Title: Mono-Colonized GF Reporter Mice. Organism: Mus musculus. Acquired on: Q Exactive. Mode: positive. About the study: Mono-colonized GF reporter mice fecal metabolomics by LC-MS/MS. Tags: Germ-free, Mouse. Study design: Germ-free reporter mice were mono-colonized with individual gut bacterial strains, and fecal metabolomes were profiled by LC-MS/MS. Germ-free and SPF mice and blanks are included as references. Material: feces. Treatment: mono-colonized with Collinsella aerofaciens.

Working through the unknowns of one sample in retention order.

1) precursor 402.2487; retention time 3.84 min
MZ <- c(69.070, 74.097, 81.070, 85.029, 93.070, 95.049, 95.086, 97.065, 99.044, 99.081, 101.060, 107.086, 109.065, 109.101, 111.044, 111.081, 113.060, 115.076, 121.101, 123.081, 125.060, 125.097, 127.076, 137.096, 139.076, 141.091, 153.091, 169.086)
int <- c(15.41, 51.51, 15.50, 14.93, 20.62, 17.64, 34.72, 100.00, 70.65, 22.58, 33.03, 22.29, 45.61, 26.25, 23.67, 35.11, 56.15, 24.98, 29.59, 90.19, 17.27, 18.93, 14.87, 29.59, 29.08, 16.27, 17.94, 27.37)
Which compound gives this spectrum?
Ion formula probably C20H36NO7+. Estimated probability 0.80.
Assigned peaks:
  m/z 69.070 C5H9+
  m/z 81.070 C6H9+
  m/z 85.029 C4H5O2+
  m/z 93.070 C7H9+
  m/z 95.049 C6H7O+
  m/z 95.086 C7H11+
  m/z 97.065 C6H9O+
  m/z 99.044 C5H7O2+
  m/z 99.081 C6H11O+
  m/z 101.060 C5H9O2+
  m/z 107.086 C8H11+
  m/z 109.065 C7H9O+
  m/z 109.101 C8H13+
  m/z 111.044 C6H7O2+
  m/z 111.081 C7H11O+
  m/z 113.060 C6H9O2+
  m/z 115.076 C6H11O2+
  m/z 125.060 C7H9O2+
  m/z 125.097 C8H13O+
  m/z 127.076 C7H11O2+
  m/z 139.076 C8H11O2+
  m/z 141.091 C8H13O2+
  m/z 153.091 C9H13O2+
  m/z 169.086 C9H13O3+

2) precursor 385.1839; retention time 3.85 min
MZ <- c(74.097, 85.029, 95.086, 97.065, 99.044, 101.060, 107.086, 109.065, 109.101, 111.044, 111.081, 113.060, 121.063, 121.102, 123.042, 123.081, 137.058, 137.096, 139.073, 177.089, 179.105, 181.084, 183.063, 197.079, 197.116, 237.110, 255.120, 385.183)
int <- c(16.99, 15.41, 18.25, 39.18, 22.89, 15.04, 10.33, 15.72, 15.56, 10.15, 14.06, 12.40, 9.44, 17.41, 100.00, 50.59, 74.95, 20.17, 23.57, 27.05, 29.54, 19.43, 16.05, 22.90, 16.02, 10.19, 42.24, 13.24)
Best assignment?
Small ions: 113.060 C6H9O2+, 111.081 C7H11O+, 111.044 C6H7O2+, 109.101 C8H13+, 109.065 C7H9O+, 107.086 C8H11+, 101.060 C5H9O2+, 99.044 C5H7O2+, 97.065 C6H9O+, 95.086 C7H11+, 85.029 C4H5O2+, 74.097 C4H12N+. No confident formula. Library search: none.

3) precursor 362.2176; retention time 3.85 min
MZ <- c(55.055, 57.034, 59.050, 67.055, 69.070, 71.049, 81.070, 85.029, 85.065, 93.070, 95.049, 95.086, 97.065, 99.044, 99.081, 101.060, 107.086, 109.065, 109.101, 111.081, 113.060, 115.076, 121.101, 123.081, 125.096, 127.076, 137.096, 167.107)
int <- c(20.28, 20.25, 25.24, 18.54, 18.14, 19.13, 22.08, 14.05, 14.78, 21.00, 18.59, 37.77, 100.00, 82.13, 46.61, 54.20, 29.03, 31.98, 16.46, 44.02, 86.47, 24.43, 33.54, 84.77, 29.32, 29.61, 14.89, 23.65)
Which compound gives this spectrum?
Ion C17H32NO7+, likely [M+NH4]+ of C17H28O7; structure open. Estimated probability 0.87.
Assigned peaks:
  m/z 55.055 C4H7+
  m/z 57.034 C3H5O+
  m/z 59.050 C3H7O+
  m/z 67.055 C5H7+
  m/z 69.070 C5H9+
  m/z 71.049 C4H7O+
  m/z 81.070 C6H9+
  m/z 85.029 C4H5O2+
  m/z 85.065 C5H9O+
  m/z 93.070 C7H9+
  m/z 95.049 C6H7O+
  m/z 95.086 C7H11+
  m/z 97.065 C6H9O+
  m/z 99.044 C5H7O2+
  m/z 99.081 C6H11O+
  m/z 101.060 C5H9O2+
  m/z 107.086 C8H11+
  m/z 109.065 C7H9O+
  m/z 109.101 C8H13+
  m/z 111.081 C7H11O+
  m/z 113.060 C6H9O2+
  m/z 115.076 C6H11O2+
  m/z 125.096 C8H13O+
  m/z 127.076 C7H11O2+
  m/z 167.107 C10H15O2+

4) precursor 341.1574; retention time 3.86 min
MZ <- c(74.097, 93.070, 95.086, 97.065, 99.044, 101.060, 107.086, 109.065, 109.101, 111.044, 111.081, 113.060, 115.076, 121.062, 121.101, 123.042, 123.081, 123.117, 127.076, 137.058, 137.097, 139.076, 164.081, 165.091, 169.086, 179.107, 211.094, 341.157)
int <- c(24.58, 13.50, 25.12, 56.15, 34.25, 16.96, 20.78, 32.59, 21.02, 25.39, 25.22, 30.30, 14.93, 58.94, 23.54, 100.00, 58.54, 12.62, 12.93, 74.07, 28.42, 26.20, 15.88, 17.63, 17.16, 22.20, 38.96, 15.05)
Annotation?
Ion formula probably C15H26NaO7+. Another ion of the same compound would help confirm this. Estimated probability 0.81.
Assigned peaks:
  m/z 93.070 C7H9+
  m/z 95.086 C7H11+
  m/z 97.065 C6H9O+
  m/z 99.044 C5H7O2+
  m/z 101.060 C5H9O2+
  m/z 107.086 C8H11+
  m/z 109.065 C7H9O+
  m/z 109.101 C8H13+
  m/z 111.044 C6H7O2+
  m/z 111.081 C7H11O+
  m/z 113.060 C6H9O2+
  m/z 115.076 C6H11O2+
  m/z 121.062 C6H10NaO+
  m/z 123.042 C5H8NaO2+
  m/z 123.117 C9H15+
  m/z 127.076 C7H11O2+
  m/z 137.058 C6H10NaO2+
  m/z 139.076 C8H11O2+
  m/z 165.091 C10H13O2+
  m/z 169.086 C9H13O3+
  m/z 179.107 C11H15O2+
  m/z 211.094 C9H16NaO4+
  m/z 341.157 C15H26NaO7+ precursor

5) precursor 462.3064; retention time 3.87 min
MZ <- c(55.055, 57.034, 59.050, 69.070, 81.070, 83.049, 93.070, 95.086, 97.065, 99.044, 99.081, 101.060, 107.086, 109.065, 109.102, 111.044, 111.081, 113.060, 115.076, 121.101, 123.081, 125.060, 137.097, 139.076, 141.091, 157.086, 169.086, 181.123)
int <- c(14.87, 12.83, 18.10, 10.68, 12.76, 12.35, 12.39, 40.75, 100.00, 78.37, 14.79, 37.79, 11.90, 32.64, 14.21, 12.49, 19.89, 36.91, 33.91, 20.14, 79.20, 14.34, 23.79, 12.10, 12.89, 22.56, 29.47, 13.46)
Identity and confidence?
Ion formula probably C23H44NO8+. Estimated probability 0.63.
Assigned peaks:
  m/z 55.055 C4H7+
  m/z 57.034 C3H5O+
  m/z 59.050 C3H7O+
  m/z 69.070 C5H9+
  m/z 81.070 C6H9+
  m/z 83.049 C5H7O+
  m/z 93.070 C7H9+
  m/z 95.086 C7H11+
  m/z 97.065 C6H9O+
  m/z 99.044 C5H7O2+
  m/z 99.081 C6H11O+
  m/z 101.060 C5H9O2+
  m/z 107.086 C8H11+
  m/z 109.065 C7H9O+
  m/z 109.102 C8H13+
  m/z 111.044 C6H7O2+
  m/z 111.081 C7H11O+
  m/z 113.060 C6H9O2+
  m/z 115.076 C6H11O2+
  m/z 125.060 C7H9O2+
  m/z 139.076 C8H11O2+
  m/z 141.091 C8H13O2+
  m/z 157.086 C8H13O3+
  m/z 169.086 C9H13O3+
  m/z 181.123 C11H17O2+

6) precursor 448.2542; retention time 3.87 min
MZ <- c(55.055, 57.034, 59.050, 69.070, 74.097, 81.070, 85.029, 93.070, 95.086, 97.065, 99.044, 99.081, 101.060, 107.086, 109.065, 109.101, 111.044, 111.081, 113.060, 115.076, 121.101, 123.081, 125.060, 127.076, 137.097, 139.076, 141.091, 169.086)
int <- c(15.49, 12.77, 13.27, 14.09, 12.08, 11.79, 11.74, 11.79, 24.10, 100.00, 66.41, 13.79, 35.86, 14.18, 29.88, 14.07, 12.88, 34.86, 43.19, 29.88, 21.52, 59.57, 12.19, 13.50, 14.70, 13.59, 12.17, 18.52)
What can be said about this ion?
Ion C21H38NO9+, likely [M+NH4]+ of C21H34O9; structure open. A better scan would help confirm this. Estimated probability 0.85.
Assigned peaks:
  m/z 55.055 C4H7+
  m/z 57.034 C3H5O+
  m/z 59.050 C3H7O+
  m/z 69.070 C5H9+
  m/z 81.070 C6H9+
  m/z 85.029 C4H5O2+
  m/z 93.070 C7H9+
  m/z 95.086 C7H11+
  m/z 97.065 C6H9O+
  m/z 99.044 C5H7O2+
  m/z 99.081 C6H11O+
  m/z 101.060 C5H9O2+
  m/z 107.086 C8H11+
  m/z 109.065 C7H9O+
  m/z 109.101 C8H13+
  m/z 111.044 C6H7O2+
  m/z 111.081 C7H11O+
  m/z 113.060 C6H9O2+
  m/z 115.076 C6H11O2+
  m/z 125.060 C7H9O2+
  m/z 127.076 C7H11O2+
  m/z 139.076 C8H11O2+
  m/z 141.091 C8H13O2+
  m/z 169.086 C9H13O3+

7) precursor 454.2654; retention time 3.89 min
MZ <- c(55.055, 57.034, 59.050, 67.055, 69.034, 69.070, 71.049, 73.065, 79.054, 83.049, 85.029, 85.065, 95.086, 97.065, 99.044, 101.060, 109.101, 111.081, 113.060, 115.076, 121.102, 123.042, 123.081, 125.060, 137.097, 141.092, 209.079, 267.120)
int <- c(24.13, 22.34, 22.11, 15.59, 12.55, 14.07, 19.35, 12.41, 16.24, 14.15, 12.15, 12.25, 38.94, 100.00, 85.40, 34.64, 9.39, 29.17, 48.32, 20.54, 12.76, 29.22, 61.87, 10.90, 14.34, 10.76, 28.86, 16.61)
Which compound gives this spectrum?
Ion C20H40NO10+, likely [M+NH4]+ of C20H36O10; structure open. Estimated probability 0.83.
Assigned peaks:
  m/z 55.055 C4H7+
  m/z 57.034 C3H5O+
  m/z 59.050 C3H7O+
  m/z 67.055 C5H7+
  m/z 69.034 C4H5O+
  m/z 69.070 C5H9+
  m/z 71.049 C4H7O+
  m/z 73.065 C4H9O+
  m/z 79.054 C6H7+
  m/z 83.049 C5H7O+
  m/z 85.029 C4H5O2+
  m/z 85.065 C5H9O+
  m/z 95.086 C7H11+
  m/z 97.065 C6H9O+
  m/z 99.044 C5H7O2+
  m/z 101.060 C5H9O2+
  m/z 109.101 C8H13+
  m/z 111.081 C7H11O+
  m/z 113.060 C6H9O2+
  m/z 115.076 C6H11O2+
  m/z 125.060 C7H9O2+
  m/z 141.092 C8H13O2+

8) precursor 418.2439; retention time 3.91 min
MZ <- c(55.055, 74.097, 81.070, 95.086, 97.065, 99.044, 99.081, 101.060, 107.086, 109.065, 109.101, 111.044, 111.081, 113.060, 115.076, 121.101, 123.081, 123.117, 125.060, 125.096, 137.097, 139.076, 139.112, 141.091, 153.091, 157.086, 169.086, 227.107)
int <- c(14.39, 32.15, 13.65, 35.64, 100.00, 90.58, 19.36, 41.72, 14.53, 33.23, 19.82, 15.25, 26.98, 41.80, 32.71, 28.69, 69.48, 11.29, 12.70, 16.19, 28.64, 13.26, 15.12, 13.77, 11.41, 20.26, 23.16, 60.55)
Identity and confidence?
Ion formula probably C20H36NO8+. Estimated probability 0.77.
Assigned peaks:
  m/z 55.055 C4H7+
  m/z 81.070 C6H9+
  m/z 95.086 C7H11+
  m/z 97.065 C6H9O+
  m/z 99.044 C5H7O2+
  m/z 99.081 C6H11O+
  m/z 101.060 C5H9O2+
  m/z 107.086 C8H11+
  m/z 109.065 C7H9O+
  m/z 109.101 C8H13+
  m/z 111.044 C6H7O2+
  m/z 111.081 C7H11O+
  m/z 113.060 C6H9O2+
  m/z 115.076 C6H11O2+
  m/z 123.117 C9H15+
  m/z 125.060 C7H9O2+
  m/z 125.096 C8H13O+
  m/z 139.076 C8H11O2+
  m/z 139.112 C9H15O+
  m/z 141.091 C8H13O2+
  m/z 153.091 C9H13O2+
  m/z 157.086 C8H13O3+
  m/z 169.086 C9H13O3+
  m/z 227.107 C15H15O2+

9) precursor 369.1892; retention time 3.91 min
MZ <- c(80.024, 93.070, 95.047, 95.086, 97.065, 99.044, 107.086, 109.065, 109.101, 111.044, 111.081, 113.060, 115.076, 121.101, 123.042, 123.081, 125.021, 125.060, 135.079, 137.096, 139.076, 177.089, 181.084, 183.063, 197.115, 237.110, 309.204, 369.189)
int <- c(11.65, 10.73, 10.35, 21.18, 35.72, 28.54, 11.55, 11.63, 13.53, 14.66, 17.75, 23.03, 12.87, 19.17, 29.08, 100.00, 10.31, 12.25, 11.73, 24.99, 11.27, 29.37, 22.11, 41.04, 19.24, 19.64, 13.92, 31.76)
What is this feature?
Ion C17H30NaO7+, likely [M+Na]+ of C17H30O7; structure open. A better scan would help confirm this. Estimated probability 0.79.
Assigned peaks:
  m/z 93.070 C7H9+
  m/z 95.047 C4H8NaO+
  m/z 95.086 C7H11+
  m/z 97.065 C6H9O+
  m/z 99.044 C5H7O2+
  m/z 107.086 C8H11+
  m/z 109.065 C7H9O+
  m/z 109.101 C8H13+
  m/z 111.044 C6H7O2+
  m/z 111.081 C7H11O+
  m/z 113.060 C6H9O2+
  m/z 115.076 C6H11O2+
  m/z 123.042 C5H8NaO2+
  m/z 125.021 C4H6NaO3+
  m/z 125.060 C7H9O2+
  m/z 135.079 C7H12NaO+
  m/z 139.076 C8H11O2+
  m/z 177.089 C9H14NaO2+
  m/z 181.084 C8H14NaO3+
  m/z 183.063 C7H12NaO4+
  m/z 197.115 C9H18NaO3+
  m/z 237.110 C11H18NaO4+
  m/z 369.189 C17H30NaO7+ precursor

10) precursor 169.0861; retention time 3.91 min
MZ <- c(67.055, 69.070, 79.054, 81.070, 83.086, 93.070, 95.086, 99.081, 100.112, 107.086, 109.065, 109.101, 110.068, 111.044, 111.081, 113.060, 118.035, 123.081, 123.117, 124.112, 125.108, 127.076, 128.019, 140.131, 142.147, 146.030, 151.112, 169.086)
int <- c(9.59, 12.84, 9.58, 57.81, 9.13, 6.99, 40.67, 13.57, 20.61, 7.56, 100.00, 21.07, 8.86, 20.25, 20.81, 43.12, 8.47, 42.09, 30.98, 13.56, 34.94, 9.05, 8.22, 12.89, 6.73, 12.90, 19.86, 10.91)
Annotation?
Ion C9H13O3+, likely [M+H]+ of C9H12O3; structure open. Estimated probability 0.83.
Assigned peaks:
  m/z 67.055 C5H7+
  m/z 69.070 C5H9+
  m/z 79.054 C6H7+ (C3H6O3 lost)
  m/z 81.070 C6H9+ (C3H4O3 lost)
  m/z 83.086 C6H11+ (C3H2O3 lost)
  m/z 93.070 C7H9+ (C2H4O3 lost)
  m/z 95.086 C7H11+ (C2H2O3 lost)
  m/z 99.081 C6H11O+ (C3H2O2 lost)
  m/z 107.086 C8H11+ (CH2O3 lost)
  m/z 109.065 C7H9O+ (C2H4O2 lost)
  m/z 111.044 C6H7O2+ (C3H6O lost)
  m/z 111.081 C7H11O+ (C2H2O2 lost)
  m/z 113.060 C6H9O2+ (C3H4O lost)
  m/z 127.076 C7H11O2+ (C2H2O lost)
  m/z 169.086 C9H13O3+ precursor

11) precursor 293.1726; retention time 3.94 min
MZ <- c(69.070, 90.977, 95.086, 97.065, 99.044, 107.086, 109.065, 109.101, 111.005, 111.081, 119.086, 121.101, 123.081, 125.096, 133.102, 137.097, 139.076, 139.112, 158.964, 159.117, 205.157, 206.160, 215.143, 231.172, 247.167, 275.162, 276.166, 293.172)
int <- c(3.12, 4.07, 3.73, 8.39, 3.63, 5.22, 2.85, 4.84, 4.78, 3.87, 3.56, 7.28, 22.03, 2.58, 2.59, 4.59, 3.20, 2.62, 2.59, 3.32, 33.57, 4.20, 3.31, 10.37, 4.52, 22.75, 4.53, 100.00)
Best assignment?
Ion C15H26NaO4+, likely [M+Na]+ of C15H26O4; structure open. Estimated probability 0.88.
Assigned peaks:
  m/z 69.070 C5H9+
  m/z 95.086 C7H11+
  m/z 97.065 C6H9O+
  m/z 99.044 C5H7O2+
  m/z 107.086 C8H11+
  m/z 109.065 C7H9O+
  m/z 109.101 C8H13+
  m/z 111.005 C3H4NaO3+
  m/z 111.081 C7H11O+
  m/z 119.086 C9H11+
  m/z 125.096 C8H13O+
  m/z 133.102 C10H13+
  m/z 139.076 C8H11O2+
  m/z 139.112 C9H15O+
  m/z 159.117 C12H15+
  m/z 205.157 C12H22NaO+ (C3H4O3 lost)
  m/z 215.143 C15H19O+ (H7NaO3 lost)
  m/z 231.172 C14H24NaO+ (CH2O3 lost)
  m/z 247.167 C14H24NaO2+ (CH2O2 lost)
  m/z 275.162 C15H24NaO3+ (H2O lost)
  m/z 293.172 C15H26NaO4+ precursor

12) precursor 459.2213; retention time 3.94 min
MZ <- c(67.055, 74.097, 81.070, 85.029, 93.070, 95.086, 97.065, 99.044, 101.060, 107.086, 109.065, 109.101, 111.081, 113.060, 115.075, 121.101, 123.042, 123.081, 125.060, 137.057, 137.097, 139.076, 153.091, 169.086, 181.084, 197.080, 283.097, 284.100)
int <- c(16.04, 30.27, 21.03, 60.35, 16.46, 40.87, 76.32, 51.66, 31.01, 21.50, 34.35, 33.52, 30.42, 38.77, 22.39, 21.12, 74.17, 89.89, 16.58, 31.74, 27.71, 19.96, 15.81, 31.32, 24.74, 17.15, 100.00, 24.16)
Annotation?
Ion C20H36NaO10+, likely [M+Na]+ of C20H36O10; structure open. Another ion of the same compound would help confirm this. Estimated probability 0.76.
Assigned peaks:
  m/z 67.055 C5H7+
  m/z 81.070 C6H9+
  m/z 85.029 C4H5O2+
  m/z 93.070 C7H9+
  m/z 95.086 C7H11+
  m/z 97.065 C6H9O+
  m/z 99.044 C5H7O2+
  m/z 101.060 C5H9O2+
  m/z 107.086 C8H11+
  m/z 109.065 C7H9O+
  m/z 109.101 C8H13+
  m/z 111.081 C7H11O+
  m/z 113.060 C6H9O2+
  m/z 115.075 C6H11O2+
  m/z 123.042 C5H8NaO2+
  m/z 125.060 C7H9O2+
  m/z 137.057 C6H10NaO2+
  m/z 139.076 C8H11O2+
  m/z 153.091 C9H13O2+
  m/z 169.086 C9H13O3+
  m/z 181.084 C8H14NaO3+
  m/z 197.080 C8H14NaO4+

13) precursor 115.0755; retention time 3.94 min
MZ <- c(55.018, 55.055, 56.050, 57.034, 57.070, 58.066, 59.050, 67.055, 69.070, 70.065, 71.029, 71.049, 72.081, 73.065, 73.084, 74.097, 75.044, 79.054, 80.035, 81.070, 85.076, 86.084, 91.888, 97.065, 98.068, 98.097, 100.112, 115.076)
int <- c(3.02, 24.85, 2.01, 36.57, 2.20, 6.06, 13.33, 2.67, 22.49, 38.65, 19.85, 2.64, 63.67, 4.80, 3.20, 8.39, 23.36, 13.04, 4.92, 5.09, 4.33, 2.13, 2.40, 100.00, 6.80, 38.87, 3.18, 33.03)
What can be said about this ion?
Mass differences fit H2O to 97.065, 2 H2O to 79.054, CH2O2 to 69.070, C2H4O2 to 55.055. Small ions: 97.065 C6H9O+, 81.070 C6H9+, 75.044 C3H7O2+, 70.065 C4H8N+, 69.070 C5H9+, 59.050 C3H7O+, 58.066 C3H8N+, 57.034 C3H5O+, 55.055 C4H7+. Possible markers: 70.065 (proline immonium). No confident formula. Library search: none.

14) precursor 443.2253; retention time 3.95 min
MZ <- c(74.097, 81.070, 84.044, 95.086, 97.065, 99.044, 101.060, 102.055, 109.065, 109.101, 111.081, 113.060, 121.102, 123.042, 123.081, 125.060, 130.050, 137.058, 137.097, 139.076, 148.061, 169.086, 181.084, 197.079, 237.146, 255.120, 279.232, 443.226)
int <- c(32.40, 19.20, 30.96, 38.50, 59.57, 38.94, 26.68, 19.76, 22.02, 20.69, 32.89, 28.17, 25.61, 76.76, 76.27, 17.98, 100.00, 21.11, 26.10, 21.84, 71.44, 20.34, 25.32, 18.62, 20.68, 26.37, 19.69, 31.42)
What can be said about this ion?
Small ions: 148.061 C5H10NO4+, 130.050 C5H8NO3+, 125.060 C7H9O2+, 113.060 C6H9O2+, 111.081 C7H11O+, 109.101 C8H13+, 109.065 C7H9O+, 102.055 C4H8NO2+, 101.060 C5H9O2+, 99.044 C5H7O2+, 97.065 C6H9O+, 95.086 C7H11+, 84.044 C4H6NO+, 81.070 C6H9+, 74.097 C4H12N+. Possible markers: 84.044 (glutamate or glutamine fragment). No confident formula. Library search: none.

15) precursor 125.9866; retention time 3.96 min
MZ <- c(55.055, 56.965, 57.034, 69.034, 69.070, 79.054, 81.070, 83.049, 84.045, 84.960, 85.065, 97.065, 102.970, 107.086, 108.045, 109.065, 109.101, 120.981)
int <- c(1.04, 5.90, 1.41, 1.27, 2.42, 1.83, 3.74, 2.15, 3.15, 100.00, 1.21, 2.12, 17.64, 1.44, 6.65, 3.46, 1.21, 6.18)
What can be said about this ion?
Probably not a sample metabolite as such: calcium adduct ion, CaC3H4NO2+. Estimated probability 0.65.

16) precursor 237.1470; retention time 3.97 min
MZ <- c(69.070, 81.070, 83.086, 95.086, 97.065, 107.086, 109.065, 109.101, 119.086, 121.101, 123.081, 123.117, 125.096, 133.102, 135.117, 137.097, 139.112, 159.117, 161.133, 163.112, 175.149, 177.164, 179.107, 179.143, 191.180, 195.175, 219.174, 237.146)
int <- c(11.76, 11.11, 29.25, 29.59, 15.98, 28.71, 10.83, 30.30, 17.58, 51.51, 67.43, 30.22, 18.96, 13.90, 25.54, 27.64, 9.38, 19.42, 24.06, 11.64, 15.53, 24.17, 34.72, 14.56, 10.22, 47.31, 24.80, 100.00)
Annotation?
Ion C12H22NaO3+, likely [M+Na]+ of C12H22O3; structure open. Another ion of the same compound would help confirm this. Estimated probability 0.90.
Assigned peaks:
  m/z 69.070 C5H9+
  m/z 81.070 C6H9+
  m/z 83.086 C6H11+
  m/z 95.086 C7H11+
  m/z 97.065 C6H9O+
  m/z 107.086 C8H11+
  m/z 109.065 C7H9O+
  m/z 109.101 C8H13+
  m/z 119.086 C9H11+
  m/z 123.117 C9H15+
  m/z 125.096 C8H13O+
  m/z 133.102 C10H13+
  m/z 135.117 C10H15+
  m/z 139.112 C9H15O+ (C3H7NaO2 lost)
  m/z 159.117 C12H15+ (H7NaO3 lost)
  m/z 161.133 C12H17+ (H5NaO3 lost)
  m/z 163.112 C11H15O+ (CH7NaO2 lost)
  m/z 179.143 C12H19O+ (H3NaO2 lost)
  m/z 237.146 C12H22NaO3+ precursor

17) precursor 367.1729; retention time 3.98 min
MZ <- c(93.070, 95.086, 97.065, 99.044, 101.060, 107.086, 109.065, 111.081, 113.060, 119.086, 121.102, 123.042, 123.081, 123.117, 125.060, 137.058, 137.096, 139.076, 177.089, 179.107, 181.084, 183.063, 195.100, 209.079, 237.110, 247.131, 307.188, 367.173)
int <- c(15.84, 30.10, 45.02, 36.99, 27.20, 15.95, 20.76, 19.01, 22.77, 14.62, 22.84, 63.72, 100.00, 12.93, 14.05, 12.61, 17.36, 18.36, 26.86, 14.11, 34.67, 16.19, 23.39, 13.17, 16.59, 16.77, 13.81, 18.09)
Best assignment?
Ion formula probably C17H28NaO7+. Estimated probability 0.72.
Assigned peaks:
  m/z 93.070 C7H9+
  m/z 95.086 C7H11+
  m/z 97.065 C6H9O+
  m/z 99.044 C5H7O2+
  m/z 101.060 C5H9O2+
  m/z 107.086 C8H11+
  m/z 109.065 C7H9O+
  m/z 111.081 C7H11O+
  m/z 113.060 C6H9O2+
  m/z 119.086 C9H11+
  m/z 123.042 C5H8NaO2+
  m/z 123.117 C9H15+
  m/z 125.060 C7H9O2+
  m/z 137.058 C6H10NaO2+
  m/z 139.076 C8H11O2+
  m/z 177.089 C9H14NaO2+
  m/z 179.107 C11H15O2+
  m/z 181.084 C8H14NaO3+
  m/z 183.063 C7H12NaO4+
  m/z 195.100 C9H16NaO3+
  m/z 209.079 C9H14NaO4+
  m/z 237.110 C11H18NaO4+
  m/z 247.131 C13H20NaO3+
  m/z 367.173 C17H28NaO7+ precursor

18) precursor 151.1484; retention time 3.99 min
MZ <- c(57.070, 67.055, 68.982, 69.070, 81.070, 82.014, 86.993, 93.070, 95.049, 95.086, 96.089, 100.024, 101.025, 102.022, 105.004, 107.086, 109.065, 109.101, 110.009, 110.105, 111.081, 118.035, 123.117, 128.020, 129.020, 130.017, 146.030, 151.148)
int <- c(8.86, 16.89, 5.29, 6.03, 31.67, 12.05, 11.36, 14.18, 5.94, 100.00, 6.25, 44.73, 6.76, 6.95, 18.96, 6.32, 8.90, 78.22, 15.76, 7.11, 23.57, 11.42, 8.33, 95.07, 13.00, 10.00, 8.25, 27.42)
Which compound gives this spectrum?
Composition C11H19+; not identified further.

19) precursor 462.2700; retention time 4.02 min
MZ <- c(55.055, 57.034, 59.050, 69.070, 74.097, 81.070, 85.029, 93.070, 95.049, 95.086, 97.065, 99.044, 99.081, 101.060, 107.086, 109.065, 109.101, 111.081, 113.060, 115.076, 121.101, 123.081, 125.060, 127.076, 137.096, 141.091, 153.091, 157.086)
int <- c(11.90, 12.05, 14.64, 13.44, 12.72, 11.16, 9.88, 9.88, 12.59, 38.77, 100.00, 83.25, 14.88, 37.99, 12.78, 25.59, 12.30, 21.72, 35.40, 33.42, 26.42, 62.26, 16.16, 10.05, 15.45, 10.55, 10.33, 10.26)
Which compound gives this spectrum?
Ranked ion formulas (unconfirmed): C22H40NO9+ (100% of fragment height). Assuming C22H40NO9+: fragments: 157.086 C8H13O3+, 153.091 C9H13O2+, 141.091 C8H13O2+, 127.076 C7H11O2+, 125.060 C7H9O2+, 115.076 C6H11O2+, 113.060 C6H9O2+, 111.081 C7H11O+, 109.101 C8H13+, 109.065 C7H9O+, 107.086 C8H11+, 101.060 C5H9O2+, 99.081 C6H11O+, 99.044 C5H7O2+, 97.065 C6H9O+, 95.086 C7H11+, 95.049 C6H7O+, 93.070 C7H9+, 85.029 C4H5O2+, 81.070 C6H9+, 69.070 C5H9+, 59.050 C3H7O+, 57.034 C3H5O+, 55.055 C4H7+. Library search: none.
